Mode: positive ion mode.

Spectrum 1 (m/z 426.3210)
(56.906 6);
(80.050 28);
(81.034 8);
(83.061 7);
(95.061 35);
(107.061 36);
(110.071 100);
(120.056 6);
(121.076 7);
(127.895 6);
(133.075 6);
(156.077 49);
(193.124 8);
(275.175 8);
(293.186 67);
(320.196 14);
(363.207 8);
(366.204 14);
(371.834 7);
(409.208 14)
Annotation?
Ion formula probably C24H44NO5+. RT 2.3 min.

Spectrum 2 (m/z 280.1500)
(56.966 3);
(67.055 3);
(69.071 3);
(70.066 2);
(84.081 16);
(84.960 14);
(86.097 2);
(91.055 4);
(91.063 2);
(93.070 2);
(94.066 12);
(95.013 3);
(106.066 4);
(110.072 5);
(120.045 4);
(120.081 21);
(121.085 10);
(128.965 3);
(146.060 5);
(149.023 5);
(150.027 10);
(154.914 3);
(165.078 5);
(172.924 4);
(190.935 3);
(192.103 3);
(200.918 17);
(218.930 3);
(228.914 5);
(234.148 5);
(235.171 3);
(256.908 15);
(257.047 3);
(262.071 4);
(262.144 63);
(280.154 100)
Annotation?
Likely inorganic or metal-containing ion. This scan alone may not settle the call. Estimated probability 0.78. RT 2.9 min.

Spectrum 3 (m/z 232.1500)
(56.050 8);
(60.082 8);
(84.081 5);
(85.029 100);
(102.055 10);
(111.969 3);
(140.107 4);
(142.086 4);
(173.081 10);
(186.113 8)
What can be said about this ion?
By mass alone: 84.081 C5H10N+, 60.082 C3H10N+, 56.050 C3H6N+. Formula: undetermined. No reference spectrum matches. RT 0.9 min.

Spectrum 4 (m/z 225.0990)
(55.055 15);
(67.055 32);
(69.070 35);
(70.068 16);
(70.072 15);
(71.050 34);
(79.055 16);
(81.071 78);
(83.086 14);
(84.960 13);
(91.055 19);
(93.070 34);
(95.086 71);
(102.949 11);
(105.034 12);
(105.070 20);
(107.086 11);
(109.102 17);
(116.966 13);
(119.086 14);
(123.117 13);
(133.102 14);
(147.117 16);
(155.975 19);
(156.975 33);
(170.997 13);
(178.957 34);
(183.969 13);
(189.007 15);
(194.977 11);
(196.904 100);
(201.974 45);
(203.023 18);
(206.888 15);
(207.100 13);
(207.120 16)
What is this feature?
By mass alone: 133.102 C10H13+, 119.086 C9H11+, 109.102 C8H13+, 107.086 C8H11+, 105.070 C8H9+, 95.086 C7H11+, 93.070 C7H9+, 91.055 C7H7+, 83.086 C6H11+, 81.071 C6H9+, 79.055 C6H7+, 69.070 C5H9+, 67.055 C5H7+, 55.055 C4H7+. Commonly read as 91.055 (benzyl or tropylium), though other structures fit. Formula: undetermined. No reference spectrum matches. RT 1.8 min.

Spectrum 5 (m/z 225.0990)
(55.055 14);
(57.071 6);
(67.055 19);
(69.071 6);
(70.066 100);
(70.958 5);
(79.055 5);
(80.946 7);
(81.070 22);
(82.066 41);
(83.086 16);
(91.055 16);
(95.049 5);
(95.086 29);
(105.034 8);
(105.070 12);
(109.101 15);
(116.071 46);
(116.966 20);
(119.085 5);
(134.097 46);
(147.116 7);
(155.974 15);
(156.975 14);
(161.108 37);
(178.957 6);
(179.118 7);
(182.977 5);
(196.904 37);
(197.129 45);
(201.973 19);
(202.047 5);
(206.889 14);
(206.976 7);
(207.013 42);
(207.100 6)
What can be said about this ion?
By mass alone: 134.097 C9H12N+, 116.071 C5H10NO2+, 109.101 C8H13+, 105.070 C8H9+, 95.086 C7H11+, 91.055 C7H7+, 83.086 C6H11+, 82.066 C5H8N+, 81.070 C6H9+, 79.055 C6H7+, 70.066 C4H8N+, 69.071 C5H9+, 67.055 C5H7+, 57.071 C4H9+, 55.055 C4H7+. Commonly read as 91.055 (benzyl or tropylium), 70.066 (proline immonium), though other structures fit. Formula: undetermined. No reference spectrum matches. RT 2.2 min.

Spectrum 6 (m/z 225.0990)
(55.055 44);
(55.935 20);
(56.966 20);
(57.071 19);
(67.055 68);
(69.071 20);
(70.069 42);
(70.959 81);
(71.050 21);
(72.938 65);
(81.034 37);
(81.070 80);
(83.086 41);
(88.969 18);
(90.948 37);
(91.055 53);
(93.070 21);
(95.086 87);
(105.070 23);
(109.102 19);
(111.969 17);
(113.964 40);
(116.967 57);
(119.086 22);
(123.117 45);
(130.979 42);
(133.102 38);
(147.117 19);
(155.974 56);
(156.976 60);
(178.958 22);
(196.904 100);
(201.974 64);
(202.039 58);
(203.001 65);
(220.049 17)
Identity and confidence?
By mass alone: 133.102 C10H13+, 119.086 C9H11+, 109.102 C8H13+, 105.070 C8H9+, 95.086 C7H11+, 93.070 C7H9+, 91.055 C7H7+, 83.086 C6H11+, 81.070 C6H9+, 69.071 C5H9+, 67.055 C5H7+, 57.071 C4H9+, 55.055 C4H7+. Commonly read as 91.055 (benzyl or tropylium), though other structures fit. Formula: undetermined. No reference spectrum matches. RT 1.0 min.

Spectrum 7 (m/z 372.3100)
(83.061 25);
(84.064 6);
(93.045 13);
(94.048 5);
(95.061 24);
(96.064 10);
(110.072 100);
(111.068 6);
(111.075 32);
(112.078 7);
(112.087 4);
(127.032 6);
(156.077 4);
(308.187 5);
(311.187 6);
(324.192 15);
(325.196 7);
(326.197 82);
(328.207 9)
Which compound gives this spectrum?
Ion formula probably C21H42NO4+. This scan alone may not settle the call. RT 2.6 min.

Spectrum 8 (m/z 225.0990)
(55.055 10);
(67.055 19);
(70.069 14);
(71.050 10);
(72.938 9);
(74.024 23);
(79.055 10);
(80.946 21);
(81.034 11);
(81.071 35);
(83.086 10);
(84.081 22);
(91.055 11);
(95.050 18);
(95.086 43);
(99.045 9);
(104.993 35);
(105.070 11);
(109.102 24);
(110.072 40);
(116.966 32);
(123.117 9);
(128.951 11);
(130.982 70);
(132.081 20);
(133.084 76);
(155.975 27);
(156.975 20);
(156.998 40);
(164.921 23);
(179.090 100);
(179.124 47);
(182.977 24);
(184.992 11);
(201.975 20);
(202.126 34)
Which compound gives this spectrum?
Likely inorganic or metal-containing ion. This scan alone may not settle the call. Estimated probability 0.78. RT 0.7 min.

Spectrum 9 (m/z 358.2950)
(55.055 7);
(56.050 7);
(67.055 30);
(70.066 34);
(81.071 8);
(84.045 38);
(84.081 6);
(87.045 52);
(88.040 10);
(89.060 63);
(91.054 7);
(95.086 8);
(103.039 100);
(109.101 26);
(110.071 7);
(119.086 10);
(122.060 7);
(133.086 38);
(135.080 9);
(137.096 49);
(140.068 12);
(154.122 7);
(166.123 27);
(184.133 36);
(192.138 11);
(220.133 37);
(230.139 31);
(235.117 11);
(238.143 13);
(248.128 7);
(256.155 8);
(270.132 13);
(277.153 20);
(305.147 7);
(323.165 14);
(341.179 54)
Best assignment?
Ion formula probably C20H40NO4+. Estimated probability 0.58. RT 2.8 min.
Peaks:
- m/z 55.055 C4H7+
- m/z 56.050 C3H6N+
- m/z 67.055 C5H7+
- m/z 70.066 C4H8N+
- m/z 81.071 C6H9+
- m/z 84.045 C4H6NO+
- m/z 84.081 C5H10N+
- m/z 87.045 C4H7O2+
- m/z 88.040 C3H6NO2+
- m/z 91.054 C7H7+
- m/z 95.086 C7H11+
- m/z 103.039 C4H7O3+
- m/z 109.101 C8H13+
- m/z 119.086 C9H11+
- m/z 122.060 C7H8NO+
- m/z 135.080 C9H11O+
- m/z 137.096 C9H13O+
- m/z 154.122 C9H16NO+
- m/z 166.123 C10H16NO+
- m/z 184.133 C10H18NO2+
- m/z 192.138 C12H18NO+
- m/z 230.139 C11H20NO4+

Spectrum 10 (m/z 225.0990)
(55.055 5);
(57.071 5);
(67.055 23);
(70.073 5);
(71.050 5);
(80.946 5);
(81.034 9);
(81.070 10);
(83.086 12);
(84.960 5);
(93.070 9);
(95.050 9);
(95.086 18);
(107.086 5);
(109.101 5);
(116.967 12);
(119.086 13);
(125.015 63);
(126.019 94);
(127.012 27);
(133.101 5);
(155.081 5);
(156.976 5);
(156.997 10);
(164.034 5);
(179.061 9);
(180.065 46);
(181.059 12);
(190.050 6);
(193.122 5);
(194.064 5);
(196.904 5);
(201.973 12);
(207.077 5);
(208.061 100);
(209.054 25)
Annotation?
By mass alone: 126.019 C5H4NO3+, 119.086 C9H11+, 109.101 C8H13+, 95.086 C7H11+, 93.070 C7H9+, 83.086 C6H11+, 81.070 C6H9+, 67.055 C5H7+. Formula: undetermined. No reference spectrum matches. RT 3.0 min.

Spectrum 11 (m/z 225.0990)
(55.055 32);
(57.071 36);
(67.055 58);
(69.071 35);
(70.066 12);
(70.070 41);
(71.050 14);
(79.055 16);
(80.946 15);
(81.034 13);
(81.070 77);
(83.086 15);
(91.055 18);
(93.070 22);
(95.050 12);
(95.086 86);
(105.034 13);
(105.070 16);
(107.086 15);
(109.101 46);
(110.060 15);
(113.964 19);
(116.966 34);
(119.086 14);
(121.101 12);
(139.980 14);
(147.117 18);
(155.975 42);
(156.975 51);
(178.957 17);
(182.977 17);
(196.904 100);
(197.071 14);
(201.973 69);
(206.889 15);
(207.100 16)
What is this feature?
By mass alone: 121.101 C9H13+, 119.086 C9H11+, 109.101 C8H13+, 107.086 C8H11+, 105.070 C8H9+, 95.086 C7H11+, 93.070 C7H9+, 91.055 C7H7+, 83.086 C6H11+, 81.070 C6H9+, 79.055 C6H7+, 70.066 C4H8N+, 69.071 C5H9+, 67.055 C5H7+, 57.071 C4H9+, 55.055 C4H7+. Commonly read as 91.055 (benzyl or tropylium), though other structures fit. Formula: undetermined. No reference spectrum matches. RT 1.5 min.

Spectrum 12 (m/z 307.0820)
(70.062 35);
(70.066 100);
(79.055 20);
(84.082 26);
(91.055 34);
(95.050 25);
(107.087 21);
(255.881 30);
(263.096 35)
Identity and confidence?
By mass alone: 107.087 C8H11+, 91.055 C7H7+, 84.082 C5H10N+, 79.055 C6H7+, 70.066 C4H8N+. Commonly read as 91.055 (benzyl or tropylium), 84.082 (lysine or pipecolate immonium), 70.066 (proline immonium), though other structures fit. Formula: undetermined. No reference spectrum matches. RT 2.4 min.

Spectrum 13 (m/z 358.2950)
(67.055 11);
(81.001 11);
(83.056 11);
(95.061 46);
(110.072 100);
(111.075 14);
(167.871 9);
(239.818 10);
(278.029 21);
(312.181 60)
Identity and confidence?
By mass alone: 95.061 C5H7N2+, 67.055 C5H7+. Formula: undetermined. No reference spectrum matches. RT 1.2 min.

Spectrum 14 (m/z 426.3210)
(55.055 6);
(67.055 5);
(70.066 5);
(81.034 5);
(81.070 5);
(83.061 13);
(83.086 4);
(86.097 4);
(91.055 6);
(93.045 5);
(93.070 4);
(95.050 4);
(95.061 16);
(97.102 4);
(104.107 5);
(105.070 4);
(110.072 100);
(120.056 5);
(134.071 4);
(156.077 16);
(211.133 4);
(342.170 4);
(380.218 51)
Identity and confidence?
Ion formula probably C24H44NO5+. This spectrum alone may not be enough to confirm it. Estimated probability 0.66. RT 2.9 min.
Ranked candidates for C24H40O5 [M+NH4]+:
- cholic acid, CC(CCC(=O)O)C1CCC2C3C(O)CC4CC(O)CCC4(C)C3CC(O)C12C 0.09
- avicholic acid, CC(CCC(=O)O)C1C(O)CC2C3C(O)CC4CC(O)CCC4(C)C3CCC21C 0.03
- other 0.88
Peaks:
- m/z 55.055 C4H7+
- m/z 67.055 C5H7+
- m/z 81.034 C5H5O+
- m/z 81.070 C6H9+
- m/z 91.055 C7H7+
- m/z 93.070 C7H9+
- m/z 97.102 C7H13+
- m/z 105.070 C8H9+
- m/z 211.133 C12H19O3+

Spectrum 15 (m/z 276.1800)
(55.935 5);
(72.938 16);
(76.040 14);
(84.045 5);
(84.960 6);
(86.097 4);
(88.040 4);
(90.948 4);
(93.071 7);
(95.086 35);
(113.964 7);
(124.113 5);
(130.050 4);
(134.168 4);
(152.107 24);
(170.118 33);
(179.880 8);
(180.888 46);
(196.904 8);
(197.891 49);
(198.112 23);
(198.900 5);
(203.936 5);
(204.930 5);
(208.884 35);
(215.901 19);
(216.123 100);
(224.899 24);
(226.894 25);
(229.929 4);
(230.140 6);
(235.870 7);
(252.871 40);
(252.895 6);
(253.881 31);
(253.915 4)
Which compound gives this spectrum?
Likely inorganic or metal-containing ion. This scan alone may not settle the call. Estimated probability 0.78. RT 1.6 min.

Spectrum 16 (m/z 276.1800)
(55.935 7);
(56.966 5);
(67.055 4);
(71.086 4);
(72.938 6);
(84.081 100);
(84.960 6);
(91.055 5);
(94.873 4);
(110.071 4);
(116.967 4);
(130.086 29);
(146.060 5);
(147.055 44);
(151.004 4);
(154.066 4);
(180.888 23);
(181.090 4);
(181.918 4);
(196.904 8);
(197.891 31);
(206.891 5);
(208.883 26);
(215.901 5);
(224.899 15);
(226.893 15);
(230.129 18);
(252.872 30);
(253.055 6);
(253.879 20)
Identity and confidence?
Likely inorganic or metal-containing ion. This scan alone may not settle the call. Estimated probability 0.78. RT 2.4 min.

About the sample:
Sample origin: Papio
Instrument: Q Exactive
Preparation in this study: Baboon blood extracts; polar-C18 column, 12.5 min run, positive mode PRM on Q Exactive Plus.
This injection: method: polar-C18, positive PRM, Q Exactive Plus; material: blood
Title: Massive UTEP BB Pos PRM 04192019
Repository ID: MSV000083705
